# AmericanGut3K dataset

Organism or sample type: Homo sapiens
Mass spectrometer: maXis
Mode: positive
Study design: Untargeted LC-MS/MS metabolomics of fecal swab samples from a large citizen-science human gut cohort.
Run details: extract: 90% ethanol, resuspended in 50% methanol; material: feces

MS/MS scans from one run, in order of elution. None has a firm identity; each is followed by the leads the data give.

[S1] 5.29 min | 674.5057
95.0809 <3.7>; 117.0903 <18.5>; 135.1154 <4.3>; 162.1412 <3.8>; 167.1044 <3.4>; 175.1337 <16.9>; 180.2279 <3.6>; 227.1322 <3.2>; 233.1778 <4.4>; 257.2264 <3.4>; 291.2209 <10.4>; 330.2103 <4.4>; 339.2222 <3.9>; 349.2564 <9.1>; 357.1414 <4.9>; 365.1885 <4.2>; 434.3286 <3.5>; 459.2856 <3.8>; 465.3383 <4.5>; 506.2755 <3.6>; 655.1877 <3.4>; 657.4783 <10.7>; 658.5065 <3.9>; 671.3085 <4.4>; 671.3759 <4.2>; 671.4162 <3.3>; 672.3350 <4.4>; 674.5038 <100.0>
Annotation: The ion is C33H72NO12+. This scan alone may not settle the call.

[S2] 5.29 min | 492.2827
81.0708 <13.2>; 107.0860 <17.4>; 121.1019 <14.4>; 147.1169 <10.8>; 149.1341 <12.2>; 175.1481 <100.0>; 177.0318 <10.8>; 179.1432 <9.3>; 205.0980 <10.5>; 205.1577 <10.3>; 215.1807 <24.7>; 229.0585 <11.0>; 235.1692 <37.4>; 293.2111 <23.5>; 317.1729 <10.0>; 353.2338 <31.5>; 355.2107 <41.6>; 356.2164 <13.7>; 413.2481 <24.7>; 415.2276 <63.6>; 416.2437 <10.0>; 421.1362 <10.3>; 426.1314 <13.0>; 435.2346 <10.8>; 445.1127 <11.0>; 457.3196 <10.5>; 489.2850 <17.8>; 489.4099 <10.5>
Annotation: Likely formula C23H38O10 ([M+NH4]+, ion C23H42NO10+). This scan alone may not settle the call.
Annotated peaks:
  m/z 107.0860 C8H11+
  m/z 121.1019 C9H13+
  m/z 147.1169 C11H15+
  m/z 175.1481 C13H19+
  m/z 179.1432 C12H19O+
  m/z 205.1577 C14H21O+
  m/z 229.0585 C9H11NO6+•
  m/z 235.1692 C15H23O2+
  m/z 293.2111 C18H29O3+
  m/z 353.2338 C20H33O5+
  m/z 355.2107 C19H31O6+

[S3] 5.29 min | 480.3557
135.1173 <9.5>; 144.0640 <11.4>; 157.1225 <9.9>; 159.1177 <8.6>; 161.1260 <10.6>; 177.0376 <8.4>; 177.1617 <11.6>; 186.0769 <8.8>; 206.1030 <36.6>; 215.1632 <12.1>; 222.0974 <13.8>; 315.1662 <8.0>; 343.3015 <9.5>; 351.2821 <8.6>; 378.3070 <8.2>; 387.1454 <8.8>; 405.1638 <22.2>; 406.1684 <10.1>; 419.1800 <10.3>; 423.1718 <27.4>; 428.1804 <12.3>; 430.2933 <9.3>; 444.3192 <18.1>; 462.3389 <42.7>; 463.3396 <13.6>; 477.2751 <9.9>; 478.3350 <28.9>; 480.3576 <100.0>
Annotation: Low-mass fragments fit 157.1225 C9H17O2+, 135.1173 C10H15+. No formula scored well. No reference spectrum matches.

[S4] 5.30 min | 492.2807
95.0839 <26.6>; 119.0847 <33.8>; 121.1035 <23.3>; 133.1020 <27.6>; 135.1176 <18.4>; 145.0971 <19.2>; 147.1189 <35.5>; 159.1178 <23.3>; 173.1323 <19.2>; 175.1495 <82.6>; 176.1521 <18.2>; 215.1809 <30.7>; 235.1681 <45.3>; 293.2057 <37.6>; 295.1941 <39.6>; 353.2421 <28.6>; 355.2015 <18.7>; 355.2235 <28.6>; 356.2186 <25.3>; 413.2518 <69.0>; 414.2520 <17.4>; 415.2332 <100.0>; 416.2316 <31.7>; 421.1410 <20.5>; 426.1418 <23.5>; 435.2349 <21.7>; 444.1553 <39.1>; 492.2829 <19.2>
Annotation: Ion formula probably C23H42NO10+. This scan alone may not settle the call.

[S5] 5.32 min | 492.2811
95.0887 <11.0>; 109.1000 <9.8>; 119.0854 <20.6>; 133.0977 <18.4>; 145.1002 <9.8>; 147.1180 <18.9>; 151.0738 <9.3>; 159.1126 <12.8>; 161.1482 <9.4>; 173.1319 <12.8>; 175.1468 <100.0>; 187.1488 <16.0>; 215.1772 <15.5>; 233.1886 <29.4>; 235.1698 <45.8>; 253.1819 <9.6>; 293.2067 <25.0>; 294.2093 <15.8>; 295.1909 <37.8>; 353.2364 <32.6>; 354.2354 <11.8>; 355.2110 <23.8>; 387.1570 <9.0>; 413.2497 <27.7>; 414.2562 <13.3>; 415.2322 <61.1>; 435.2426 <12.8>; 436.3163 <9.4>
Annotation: Ion formula probably C23H42NO10+. This scan alone may not settle the call.
Annotated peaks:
  m/z 109.1000 C8H13+
  m/z 119.0854 C9H11+
  m/z 145.1002 C11H13+
  m/z 173.1319 C13H17+
  m/z 175.1468 C13H19+
  m/z 187.1488 C14H19+
  m/z 233.1886 C16H25O+
  m/z 235.1698 C15H23O2+
  m/z 295.1909 C17H27O4+
  m/z 355.2110 C19H31O6+
  m/z 415.2322 C21H35O8+ (C2H7NO2 lost)

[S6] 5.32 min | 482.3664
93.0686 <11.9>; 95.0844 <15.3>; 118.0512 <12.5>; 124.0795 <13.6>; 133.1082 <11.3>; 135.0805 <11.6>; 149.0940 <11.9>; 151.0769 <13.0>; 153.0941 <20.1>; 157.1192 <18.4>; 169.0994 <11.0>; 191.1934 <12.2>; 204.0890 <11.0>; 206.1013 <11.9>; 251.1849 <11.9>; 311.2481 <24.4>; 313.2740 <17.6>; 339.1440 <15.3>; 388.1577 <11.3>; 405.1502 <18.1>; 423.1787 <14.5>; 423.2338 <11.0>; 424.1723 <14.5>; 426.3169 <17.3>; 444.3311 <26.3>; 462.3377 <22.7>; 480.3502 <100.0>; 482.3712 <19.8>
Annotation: Ion formula probably C24H52NO8+. This scan alone may not settle the call.

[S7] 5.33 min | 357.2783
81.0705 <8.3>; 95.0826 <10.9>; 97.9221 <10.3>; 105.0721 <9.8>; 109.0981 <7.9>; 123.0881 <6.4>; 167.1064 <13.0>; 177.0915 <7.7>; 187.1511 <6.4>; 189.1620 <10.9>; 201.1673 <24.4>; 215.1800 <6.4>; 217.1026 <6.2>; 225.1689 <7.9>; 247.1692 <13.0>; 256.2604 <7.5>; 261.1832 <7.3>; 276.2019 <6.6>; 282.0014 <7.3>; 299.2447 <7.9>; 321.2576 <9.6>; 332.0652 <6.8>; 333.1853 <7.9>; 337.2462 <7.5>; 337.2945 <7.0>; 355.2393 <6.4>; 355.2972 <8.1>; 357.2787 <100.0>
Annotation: Ion formula probably C24H37O2+.

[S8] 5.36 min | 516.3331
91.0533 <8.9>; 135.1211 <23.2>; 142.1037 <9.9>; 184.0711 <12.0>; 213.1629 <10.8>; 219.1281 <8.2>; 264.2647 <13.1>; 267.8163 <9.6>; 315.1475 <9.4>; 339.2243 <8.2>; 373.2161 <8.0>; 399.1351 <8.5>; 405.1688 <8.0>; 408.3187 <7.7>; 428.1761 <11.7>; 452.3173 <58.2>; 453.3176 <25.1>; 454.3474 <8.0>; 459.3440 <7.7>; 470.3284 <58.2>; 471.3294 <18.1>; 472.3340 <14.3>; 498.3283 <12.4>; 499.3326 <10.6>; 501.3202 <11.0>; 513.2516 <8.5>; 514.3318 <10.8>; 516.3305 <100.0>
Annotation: Ion formula probably C30H46NO6+.

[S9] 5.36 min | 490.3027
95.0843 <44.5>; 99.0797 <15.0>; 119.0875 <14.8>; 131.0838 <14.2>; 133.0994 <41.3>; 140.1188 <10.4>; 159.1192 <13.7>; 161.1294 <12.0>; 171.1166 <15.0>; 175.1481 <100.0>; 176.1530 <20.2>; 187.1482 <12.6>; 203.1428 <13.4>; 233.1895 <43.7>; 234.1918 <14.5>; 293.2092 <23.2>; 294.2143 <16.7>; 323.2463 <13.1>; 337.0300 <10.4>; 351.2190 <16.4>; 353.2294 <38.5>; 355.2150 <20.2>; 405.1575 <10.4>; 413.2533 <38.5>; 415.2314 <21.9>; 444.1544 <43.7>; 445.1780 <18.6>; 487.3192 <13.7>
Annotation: Ion formula probably C24H44NO9+. This scan alone may not settle the call.
Annotated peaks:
  m/z 95.0843 C7H11+
  m/z 99.0797 C6H11O+
  m/z 171.1166 C13H15+
  m/z 175.1481 C13H19+
  m/z 187.1482 C14H19+
  m/z 203.1428 C14H19O+
  m/z 233.1895 C16H25O+
  m/z 293.2092 C18H29O3+
  m/z 323.2463 C19H33NO3+•
  m/z 353.2294 C20H33O5+
  m/z 355.2150 C22H29NO3+•
  m/z 413.2533 C22H37O7+ (C2H7NO2 lost)
  m/z 415.2314 C21H35O8+ (C3H9NO lost)

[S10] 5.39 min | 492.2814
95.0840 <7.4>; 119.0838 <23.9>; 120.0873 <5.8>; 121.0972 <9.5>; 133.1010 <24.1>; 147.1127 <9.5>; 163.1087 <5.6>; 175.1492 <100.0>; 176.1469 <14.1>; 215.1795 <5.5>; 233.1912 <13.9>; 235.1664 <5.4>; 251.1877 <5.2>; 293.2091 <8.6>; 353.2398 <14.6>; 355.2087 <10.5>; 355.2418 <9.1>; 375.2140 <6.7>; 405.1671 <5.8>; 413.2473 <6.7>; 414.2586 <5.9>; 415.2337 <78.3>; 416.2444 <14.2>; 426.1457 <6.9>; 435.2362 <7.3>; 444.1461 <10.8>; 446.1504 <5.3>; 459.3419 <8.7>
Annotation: The ion is C23H42NO10+. This scan alone may not settle the call.

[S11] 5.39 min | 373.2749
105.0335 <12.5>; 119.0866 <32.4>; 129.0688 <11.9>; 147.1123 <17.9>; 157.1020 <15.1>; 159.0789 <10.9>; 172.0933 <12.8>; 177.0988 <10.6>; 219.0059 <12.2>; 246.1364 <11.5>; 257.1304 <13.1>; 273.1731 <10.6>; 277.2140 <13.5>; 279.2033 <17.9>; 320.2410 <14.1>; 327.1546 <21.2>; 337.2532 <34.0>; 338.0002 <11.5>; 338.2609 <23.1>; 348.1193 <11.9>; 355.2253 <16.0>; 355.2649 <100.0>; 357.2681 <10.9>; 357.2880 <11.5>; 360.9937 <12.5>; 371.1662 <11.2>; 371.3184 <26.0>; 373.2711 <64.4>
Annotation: Ion formula probably C24H37O3+.

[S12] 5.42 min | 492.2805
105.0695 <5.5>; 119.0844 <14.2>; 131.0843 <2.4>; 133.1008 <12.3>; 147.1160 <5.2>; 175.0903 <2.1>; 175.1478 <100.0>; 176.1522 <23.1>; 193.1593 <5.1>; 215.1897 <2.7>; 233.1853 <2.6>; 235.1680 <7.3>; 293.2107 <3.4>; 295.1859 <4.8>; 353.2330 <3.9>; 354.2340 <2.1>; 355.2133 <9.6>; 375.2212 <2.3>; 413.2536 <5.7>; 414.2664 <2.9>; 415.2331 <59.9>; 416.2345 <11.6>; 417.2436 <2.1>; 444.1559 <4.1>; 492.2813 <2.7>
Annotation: Likely formula C23H38O10 ([M+NH4]+, ion C23H42NO10+).
Structure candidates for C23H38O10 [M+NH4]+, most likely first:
  (4,6,7,9-tetraacetyloxy-5-propyldecan-2-yl) acetate, CCCC(C(CC(C)OC(C)=O)OC(C)=O)C(OC(C)=O)C(CC(C)OC(C)=O)OC(C)=O, p=0.09
  CCCC(CC(CC(CC(CC(C)OC(C)=O)OC(C)=O)OC(C)=O)OC(C)=O)OC(C)=O (in silico), p=0.05
  other, p=0.86
Annotated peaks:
  m/z 105.0695 C8H9+
  m/z 119.0844 C9H11+
  m/z 133.1008 C10H13+
  m/z 147.1160 C11H15+
  m/z 175.1478 C13H19+
  m/z 193.1593 C13H21O+
  m/z 235.1680 C15H23O2+
  m/z 413.2536 C22H37O7+ (CH5NO3 lost)
  m/z 415.2331 C21H35O8+ (C2H7NO2 lost)
  m/z 492.2813 C23H42NO10+ precursor

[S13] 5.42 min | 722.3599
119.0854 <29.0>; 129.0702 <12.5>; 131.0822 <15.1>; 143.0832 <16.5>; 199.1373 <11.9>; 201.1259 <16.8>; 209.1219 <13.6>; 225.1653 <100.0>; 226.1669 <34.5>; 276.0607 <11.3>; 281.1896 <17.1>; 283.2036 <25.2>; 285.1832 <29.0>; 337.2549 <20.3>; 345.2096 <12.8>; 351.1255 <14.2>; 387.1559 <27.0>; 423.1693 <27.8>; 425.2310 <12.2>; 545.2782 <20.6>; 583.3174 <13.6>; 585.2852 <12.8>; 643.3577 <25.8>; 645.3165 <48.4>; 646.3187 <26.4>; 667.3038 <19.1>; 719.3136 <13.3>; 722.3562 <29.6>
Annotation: Ion formula probably C33H56NO16+.
Annotated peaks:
  m/z 119.0854 C9H11+
  m/z 129.0702 C10H9+
  m/z 201.1259 C14H17O+
  m/z 276.0607 C14H12O6+•
  m/z 281.1896 C20H25O+
  m/z 283.2036 C20H27O+
  m/z 285.1832 C19H25O2+
  m/z 345.2096 C24H27NO+•
  m/z 351.1255 C24H17NO2+•
  m/z 387.1559 C25H23O4+
  m/z 423.1693 C14H31O14+
  m/z 545.2782 C23H45O14+
  m/z 643.3577 C32H53NO12+•
  m/z 646.3187 C31H50O14+•
  m/z 667.3038 C29H49NO16+•
  m/z 722.3562 C33H56NO16+ precursor

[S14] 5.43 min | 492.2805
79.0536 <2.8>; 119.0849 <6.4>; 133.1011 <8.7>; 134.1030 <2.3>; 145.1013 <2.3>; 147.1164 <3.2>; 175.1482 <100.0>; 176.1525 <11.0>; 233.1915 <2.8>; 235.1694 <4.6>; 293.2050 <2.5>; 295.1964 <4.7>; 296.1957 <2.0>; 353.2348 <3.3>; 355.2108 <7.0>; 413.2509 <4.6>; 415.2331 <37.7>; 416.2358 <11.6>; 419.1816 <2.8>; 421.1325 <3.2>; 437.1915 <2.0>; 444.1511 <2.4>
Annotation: Likely formula C23H38O10 ([M+NH4]+, ion C23H42NO10+). Likely class: Carboxylic acids and derivatives.
Structure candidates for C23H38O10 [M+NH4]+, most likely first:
  (4,6,7,9-tetraacetyloxy-5-propyldecan-2-yl) acetate, CCCC(C(CC(C)OC(C)=O)OC(C)=O)C(OC(C)=O)C(CC(C)OC(C)=O)OC(C)=O, p=0.09
  CCCC(CC(CC(CC(CC(C)OC(C)=O)OC(C)=O)OC(C)=O)OC(C)=O)OC(C)=O (in silico), p=0.05
  other, p=0.86
Annotated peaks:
  m/z 119.0849 C9H11+
  m/z 133.1011 C10H13+
  m/z 175.1482 C13H19+
  m/z 235.1694 C15H23O2+
  m/z 355.2108 C19H31O6+
  m/z 413.2509 C22H37O7+ (CH5NO3 lost)
  m/z 415.2331 C21H35O8+ (C2H7NO2 lost)

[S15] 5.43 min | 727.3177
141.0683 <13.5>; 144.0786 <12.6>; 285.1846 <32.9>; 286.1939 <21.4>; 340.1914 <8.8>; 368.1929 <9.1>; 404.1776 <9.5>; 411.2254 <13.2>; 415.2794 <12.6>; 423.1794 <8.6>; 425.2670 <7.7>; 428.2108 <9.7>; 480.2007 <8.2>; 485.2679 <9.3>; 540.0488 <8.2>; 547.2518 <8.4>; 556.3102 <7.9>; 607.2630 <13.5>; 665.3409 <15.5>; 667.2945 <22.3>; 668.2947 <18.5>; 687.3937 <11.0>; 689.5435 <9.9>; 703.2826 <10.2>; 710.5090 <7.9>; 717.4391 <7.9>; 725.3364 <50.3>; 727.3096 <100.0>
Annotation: Losses from the precursor: C2H4O2 to 667.2945, C6H12O6 to 547.2518. No formula scored well. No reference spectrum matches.

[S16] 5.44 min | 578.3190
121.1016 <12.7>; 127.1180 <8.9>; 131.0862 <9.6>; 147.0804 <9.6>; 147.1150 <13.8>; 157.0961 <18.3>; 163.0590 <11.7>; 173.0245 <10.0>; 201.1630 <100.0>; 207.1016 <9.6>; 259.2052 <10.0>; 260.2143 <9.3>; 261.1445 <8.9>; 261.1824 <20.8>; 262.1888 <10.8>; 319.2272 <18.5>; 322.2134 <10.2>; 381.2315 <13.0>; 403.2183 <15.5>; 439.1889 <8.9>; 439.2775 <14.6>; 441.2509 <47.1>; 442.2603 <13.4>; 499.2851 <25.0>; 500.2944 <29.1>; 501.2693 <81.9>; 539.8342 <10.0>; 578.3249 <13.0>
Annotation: Ion formula probably C27H48NO12+. This scan alone may not settle the call.
Annotated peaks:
  m/z 121.1016 C9H13+
  m/z 131.0862 C10H11+
  m/z 147.0804 C10H11O+
  m/z 163.0590 C6H11O5+
  m/z 201.1630 C15H21+
  m/z 207.1016 C12H15O3+
  m/z 259.2052 C18H27O+
  m/z 319.2272 C20H31O3+
  m/z 322.2134 C19H30O4+•
  m/z 381.2315 C24H31NO3+•
  m/z 403.2183 C16H35O11+
  m/z 441.2509 C26H35NO5+•
  m/z 442.2603 C26H36NO5+
  m/z 500.2944 C26H44O9+•
  m/z 501.2693 C25H41O10+ (C2H7NO2 lost)

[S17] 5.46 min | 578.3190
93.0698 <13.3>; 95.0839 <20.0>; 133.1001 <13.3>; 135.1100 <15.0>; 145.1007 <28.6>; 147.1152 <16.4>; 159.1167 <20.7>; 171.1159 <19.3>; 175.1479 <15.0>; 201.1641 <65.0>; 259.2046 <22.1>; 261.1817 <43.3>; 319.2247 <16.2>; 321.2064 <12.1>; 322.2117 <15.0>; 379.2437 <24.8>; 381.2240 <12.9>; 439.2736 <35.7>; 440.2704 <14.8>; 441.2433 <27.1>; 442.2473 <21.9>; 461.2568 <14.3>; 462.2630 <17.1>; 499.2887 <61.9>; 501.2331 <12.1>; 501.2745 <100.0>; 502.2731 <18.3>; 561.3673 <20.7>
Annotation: Ion formula probably C27H48NO12+. This scan alone may not settle the call.
Annotated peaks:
  m/z 93.0698 C7H9+
  m/z 133.1001 C10H13+
  m/z 145.1007 C11H13+
  m/z 159.1167 C12H15+
  m/z 171.1159 C13H15+
  m/z 175.1479 C13H19+
  m/z 201.1641 C15H21+
  m/z 259.2046 C18H27O+
  m/z 319.2247 C20H31O3+
  m/z 321.2064 C19H29O4+
  m/z 322.2117 C19H30O4+•
  m/z 381.2240 C21H33O6+
  m/z 461.2568 C19H41O12+
  m/z 462.2630 C26H38O7+•
  m/z 499.2887 C26H43O9+ (CH5NO3 lost)
  m/z 501.2331 C24H37O11+ (C3H11NO lost)
  m/z 502.2731 C25H42O10+•

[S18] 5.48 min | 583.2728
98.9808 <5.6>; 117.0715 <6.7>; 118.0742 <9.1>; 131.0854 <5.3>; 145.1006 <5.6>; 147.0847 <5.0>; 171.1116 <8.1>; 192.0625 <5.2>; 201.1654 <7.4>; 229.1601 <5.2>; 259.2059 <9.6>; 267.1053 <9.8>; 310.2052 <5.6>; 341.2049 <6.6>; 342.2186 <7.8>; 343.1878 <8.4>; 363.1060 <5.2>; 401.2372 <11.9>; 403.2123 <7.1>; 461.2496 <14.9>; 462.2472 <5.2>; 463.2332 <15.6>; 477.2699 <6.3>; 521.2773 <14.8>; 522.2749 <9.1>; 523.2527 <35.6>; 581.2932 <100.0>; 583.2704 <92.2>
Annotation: Ion formula probably C27H44NaO12+. This scan alone may not settle the call.

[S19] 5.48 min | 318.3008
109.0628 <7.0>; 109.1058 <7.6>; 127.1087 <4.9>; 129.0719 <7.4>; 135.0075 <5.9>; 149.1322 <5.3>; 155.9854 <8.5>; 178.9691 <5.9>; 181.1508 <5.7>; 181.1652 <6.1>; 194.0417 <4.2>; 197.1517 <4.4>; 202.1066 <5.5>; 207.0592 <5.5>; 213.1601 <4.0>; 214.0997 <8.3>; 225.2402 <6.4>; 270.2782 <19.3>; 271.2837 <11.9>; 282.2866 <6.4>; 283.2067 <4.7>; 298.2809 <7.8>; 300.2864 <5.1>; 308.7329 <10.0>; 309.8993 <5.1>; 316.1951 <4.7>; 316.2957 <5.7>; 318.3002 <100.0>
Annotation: Ion formula probably C18H40NO3+.
